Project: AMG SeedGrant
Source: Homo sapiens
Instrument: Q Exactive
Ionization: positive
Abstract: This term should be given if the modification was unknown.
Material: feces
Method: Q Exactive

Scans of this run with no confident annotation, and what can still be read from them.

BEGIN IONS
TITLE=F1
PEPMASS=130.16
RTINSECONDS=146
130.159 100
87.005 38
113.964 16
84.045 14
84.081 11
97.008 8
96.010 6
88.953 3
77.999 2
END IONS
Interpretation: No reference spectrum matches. No confident formula.

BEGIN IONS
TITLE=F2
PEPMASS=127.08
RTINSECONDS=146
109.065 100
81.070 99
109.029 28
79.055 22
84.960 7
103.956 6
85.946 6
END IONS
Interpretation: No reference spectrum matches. No confident formula.

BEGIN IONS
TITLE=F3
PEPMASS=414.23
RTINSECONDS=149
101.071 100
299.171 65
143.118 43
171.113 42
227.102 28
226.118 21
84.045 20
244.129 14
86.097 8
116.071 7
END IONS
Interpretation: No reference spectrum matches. No confident formula. By mass alone: 143.118 C7H15N2O+, 116.071 C5H10NO2+, 101.071 C4H9N2O+, 84.045 C4H6NO+. Commonly read as 84.045 (glutamate or glutamine fragment), though other structures fit.

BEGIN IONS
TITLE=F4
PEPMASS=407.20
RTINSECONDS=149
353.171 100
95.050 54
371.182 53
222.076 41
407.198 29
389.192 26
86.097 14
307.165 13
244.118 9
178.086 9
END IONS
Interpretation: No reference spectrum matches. No confident formula. By mass alone: 95.050 C6H7O+, 86.097 C5H12N+.

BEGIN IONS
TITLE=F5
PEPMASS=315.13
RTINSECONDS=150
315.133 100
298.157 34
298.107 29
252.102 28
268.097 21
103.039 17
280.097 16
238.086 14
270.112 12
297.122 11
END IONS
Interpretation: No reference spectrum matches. No confident formula. By mass alone: 103.039 C4H7O3+.

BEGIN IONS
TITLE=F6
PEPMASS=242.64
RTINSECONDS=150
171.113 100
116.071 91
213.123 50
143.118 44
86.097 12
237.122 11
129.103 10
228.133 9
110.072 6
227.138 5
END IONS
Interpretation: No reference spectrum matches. No confident formula.

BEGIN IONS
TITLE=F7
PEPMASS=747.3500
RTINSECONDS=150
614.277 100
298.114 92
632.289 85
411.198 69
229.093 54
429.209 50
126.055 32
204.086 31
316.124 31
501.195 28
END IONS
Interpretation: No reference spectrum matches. No confident formula. By mass alone: 126.055 C6H8NO2+.

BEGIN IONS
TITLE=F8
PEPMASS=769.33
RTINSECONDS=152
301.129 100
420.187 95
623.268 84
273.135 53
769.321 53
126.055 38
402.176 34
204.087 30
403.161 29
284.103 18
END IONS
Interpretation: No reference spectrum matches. No confident formula. By mass alone: 126.055 C6H8NO2+.
